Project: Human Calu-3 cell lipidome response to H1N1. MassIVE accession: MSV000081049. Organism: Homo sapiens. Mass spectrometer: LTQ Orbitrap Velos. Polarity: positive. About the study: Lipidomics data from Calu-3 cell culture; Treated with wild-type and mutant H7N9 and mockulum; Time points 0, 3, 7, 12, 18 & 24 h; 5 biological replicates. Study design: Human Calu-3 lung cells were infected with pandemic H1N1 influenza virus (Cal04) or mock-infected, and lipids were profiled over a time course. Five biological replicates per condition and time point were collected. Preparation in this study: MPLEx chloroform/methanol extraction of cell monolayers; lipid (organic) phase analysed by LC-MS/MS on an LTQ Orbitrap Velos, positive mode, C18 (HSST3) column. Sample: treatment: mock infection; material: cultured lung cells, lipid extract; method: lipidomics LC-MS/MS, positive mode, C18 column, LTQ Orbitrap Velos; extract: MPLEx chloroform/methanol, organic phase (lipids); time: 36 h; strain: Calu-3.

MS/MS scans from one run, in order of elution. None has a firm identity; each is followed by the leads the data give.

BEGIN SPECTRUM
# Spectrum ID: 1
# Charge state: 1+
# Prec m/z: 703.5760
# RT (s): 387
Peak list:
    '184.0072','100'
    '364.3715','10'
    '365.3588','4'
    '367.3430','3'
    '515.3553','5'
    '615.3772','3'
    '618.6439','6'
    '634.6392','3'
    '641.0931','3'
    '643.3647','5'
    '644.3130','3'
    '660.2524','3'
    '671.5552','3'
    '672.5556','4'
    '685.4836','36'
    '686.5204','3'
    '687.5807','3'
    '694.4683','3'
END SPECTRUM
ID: Best ion formula, uncertain: C39H80N2O6P+.

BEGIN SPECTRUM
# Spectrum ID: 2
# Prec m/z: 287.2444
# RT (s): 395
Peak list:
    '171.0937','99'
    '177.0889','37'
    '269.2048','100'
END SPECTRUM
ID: Composition C14H31N4O2+; not identified further. A better scan would help confirm this. Much of the strong signal is not assigned to this ion.

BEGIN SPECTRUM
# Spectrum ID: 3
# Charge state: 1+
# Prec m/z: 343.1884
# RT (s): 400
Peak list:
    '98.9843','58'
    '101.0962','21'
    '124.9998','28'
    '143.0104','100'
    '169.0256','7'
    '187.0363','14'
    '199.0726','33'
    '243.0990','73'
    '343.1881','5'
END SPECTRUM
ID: Tentatively bis(2-butoxyethyl) 2-hydroxyethyl phosphate, CCCCOCCOP(=O)(OCCO)OCCOCCCC (C14H31O7P, [M+H]+). Class: Organic phosphoric acids and derivatives. Confidence 0.63.
Fragment ions: 98.9843 H4O4P+ | 101.0962 C6H13O+ | 124.9998 C2H6O4P+ | 143.0104 C2H8O5P+ | 169.0256 C4H10O5P+ loss of C10H22O2 | 187.0363 C4H12O6P+ loss of C10H20O | 199.0726 C6H16O5P+ loss of C8H16O2 | 243.0990 C8H20O6P+ loss of C6H12O | 343.1881 precursor
Candidates for C14H31O7P [M+H]+, with the chance of each: bis(2-butoxyethyl) 2-hydroxyethyl phosphate, CCCCOCCOP(=O)(OCCO)OCCOCCCC, p=63% | CCCCOCCOCCOP(=O)(O)OCCOCCCC (in silico), p=5% | something else, p=32%

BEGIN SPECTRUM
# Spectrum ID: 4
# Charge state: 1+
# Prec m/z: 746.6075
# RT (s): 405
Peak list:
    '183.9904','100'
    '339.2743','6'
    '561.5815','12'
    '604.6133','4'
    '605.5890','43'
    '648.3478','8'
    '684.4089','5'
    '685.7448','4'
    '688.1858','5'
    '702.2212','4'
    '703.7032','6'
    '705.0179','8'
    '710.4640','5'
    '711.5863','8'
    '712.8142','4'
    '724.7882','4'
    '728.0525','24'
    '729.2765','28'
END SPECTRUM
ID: Best ion formula, uncertain: C42H85NO7P+.

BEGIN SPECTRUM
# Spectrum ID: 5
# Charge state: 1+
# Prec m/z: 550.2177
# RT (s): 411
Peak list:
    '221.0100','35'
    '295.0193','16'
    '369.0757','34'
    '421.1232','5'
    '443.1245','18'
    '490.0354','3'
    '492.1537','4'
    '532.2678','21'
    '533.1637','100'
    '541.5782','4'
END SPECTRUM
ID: Reads as siloxane background ion. A better scan would help confirm this. Confidence 0.93.

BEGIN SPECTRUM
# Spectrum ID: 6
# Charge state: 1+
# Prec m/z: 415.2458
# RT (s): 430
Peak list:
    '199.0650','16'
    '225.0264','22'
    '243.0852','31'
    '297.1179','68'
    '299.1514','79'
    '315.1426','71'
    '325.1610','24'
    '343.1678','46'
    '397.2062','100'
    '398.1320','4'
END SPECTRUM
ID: Composition C18H40O8P+; not identified further. A better scan would help confirm this. Much of the strong signal is not assigned to this ion.

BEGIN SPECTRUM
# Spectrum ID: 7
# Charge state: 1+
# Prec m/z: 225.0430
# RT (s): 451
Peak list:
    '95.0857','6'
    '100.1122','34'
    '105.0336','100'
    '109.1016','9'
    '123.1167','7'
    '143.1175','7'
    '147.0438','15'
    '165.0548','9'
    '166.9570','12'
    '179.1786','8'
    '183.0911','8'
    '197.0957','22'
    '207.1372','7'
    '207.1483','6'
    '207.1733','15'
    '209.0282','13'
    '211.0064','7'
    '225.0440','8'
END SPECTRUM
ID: Unassigned.

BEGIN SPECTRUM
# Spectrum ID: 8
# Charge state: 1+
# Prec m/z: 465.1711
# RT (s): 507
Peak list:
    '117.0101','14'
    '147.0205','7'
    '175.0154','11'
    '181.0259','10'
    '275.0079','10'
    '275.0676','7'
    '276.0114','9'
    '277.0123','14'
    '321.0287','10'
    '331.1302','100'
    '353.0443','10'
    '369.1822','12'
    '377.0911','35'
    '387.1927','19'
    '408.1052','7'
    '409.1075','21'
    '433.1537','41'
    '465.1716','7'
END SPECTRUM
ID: Probably not a sample metabolite as such: calcium adduct ion, CaC15H34N2O10Na+. Confidence 0.52.

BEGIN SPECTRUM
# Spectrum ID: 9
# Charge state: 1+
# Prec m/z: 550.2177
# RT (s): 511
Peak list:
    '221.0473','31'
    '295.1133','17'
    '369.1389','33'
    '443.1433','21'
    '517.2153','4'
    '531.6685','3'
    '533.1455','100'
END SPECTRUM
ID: Reads as siloxane background ion. A better scan would help confirm this. Confidence 0.93.

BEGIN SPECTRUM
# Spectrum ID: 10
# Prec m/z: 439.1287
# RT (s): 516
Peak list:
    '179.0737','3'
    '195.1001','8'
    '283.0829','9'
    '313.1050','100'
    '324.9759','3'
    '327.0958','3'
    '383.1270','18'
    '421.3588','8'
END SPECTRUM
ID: Ranked ion formulas (unconfirmed): C18H23N4O7S+ (score 0.24, explains 61%).

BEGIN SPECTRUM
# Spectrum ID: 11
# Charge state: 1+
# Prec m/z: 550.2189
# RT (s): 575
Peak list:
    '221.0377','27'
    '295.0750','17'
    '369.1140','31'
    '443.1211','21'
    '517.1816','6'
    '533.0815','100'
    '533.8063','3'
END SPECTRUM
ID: Reads as siloxane background ion. A better scan would help confirm this. Confidence 0.93.

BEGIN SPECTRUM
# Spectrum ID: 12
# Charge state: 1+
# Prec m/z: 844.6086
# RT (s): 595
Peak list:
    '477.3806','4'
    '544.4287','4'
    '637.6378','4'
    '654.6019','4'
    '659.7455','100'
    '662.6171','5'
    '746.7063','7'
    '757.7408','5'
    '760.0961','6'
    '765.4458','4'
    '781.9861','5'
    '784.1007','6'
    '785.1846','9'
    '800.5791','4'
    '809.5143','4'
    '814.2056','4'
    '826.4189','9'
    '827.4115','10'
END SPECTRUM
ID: Best ion formula, uncertain: C46H87NO10P+. A better scan would help confirm this. Much of the strong signal is not assigned to this ion.

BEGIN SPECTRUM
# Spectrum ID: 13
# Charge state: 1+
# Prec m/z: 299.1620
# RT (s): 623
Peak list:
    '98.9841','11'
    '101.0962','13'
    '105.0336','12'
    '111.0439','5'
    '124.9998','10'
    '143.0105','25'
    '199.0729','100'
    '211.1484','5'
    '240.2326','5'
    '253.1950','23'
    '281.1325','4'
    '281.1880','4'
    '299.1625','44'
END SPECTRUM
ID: Tentatively Bis(2-butoxyethyl) hydrogen phosphate, CCCCOCCOP(=O)(O)OCCOCCCC or a related isomer (C12H27O6P, [M+H]+). Class: Organic phosphoric acids and derivatives. Confidence 0.67.
Fragment ions: 98.9841 H4O4P+ | 101.0962 C6H13O+ loss of C6H15O5P | 105.0336 C7H5O+ loss of C5H23O5P | 111.0439 C6H7O2+ loss of C6H21O4P | 124.9998 C2H6O4P+ loss of C10H22O2 | 143.0105 C2H8O5P+ loss of C10H20O | 199.0729 C6H16O5P+ loss of C6H12O | 299.1625 precursor
Candidates for C12H27O6P [M+H]+, with the chance of each: Bis(2-butoxyethyl) hydrogen phosphate, CCCCOCCOP(=O)(O)OCCOCCCC, p=25% | bis(1-butoxyethyl) hydrogen phosphate, CCCCOC(C)OP(=O)(O)OC(C)OCCCC, p=3% | something else, p=72%

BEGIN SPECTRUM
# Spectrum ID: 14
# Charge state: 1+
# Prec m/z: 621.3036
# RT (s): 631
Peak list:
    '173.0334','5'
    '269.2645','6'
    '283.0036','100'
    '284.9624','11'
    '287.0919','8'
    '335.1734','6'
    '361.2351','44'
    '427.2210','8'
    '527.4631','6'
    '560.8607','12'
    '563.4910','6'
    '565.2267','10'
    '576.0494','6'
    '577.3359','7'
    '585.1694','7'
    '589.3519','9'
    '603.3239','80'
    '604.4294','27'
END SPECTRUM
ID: Composition C29H50O12P+; not identified further. A better scan would help confirm this.

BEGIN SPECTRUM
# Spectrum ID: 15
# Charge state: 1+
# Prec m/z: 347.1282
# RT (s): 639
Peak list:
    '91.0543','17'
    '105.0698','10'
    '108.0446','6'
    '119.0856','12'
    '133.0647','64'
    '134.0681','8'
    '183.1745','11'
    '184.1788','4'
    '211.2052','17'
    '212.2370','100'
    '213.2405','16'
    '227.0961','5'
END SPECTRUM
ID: Small ions: 119.0856 C9H11+, 108.0446 C6H6NO+, 105.0698 C8H9+, 91.0543 C7H7+. Commonly read as 91.0543 (benzyl or tropylium), though other structures fit.
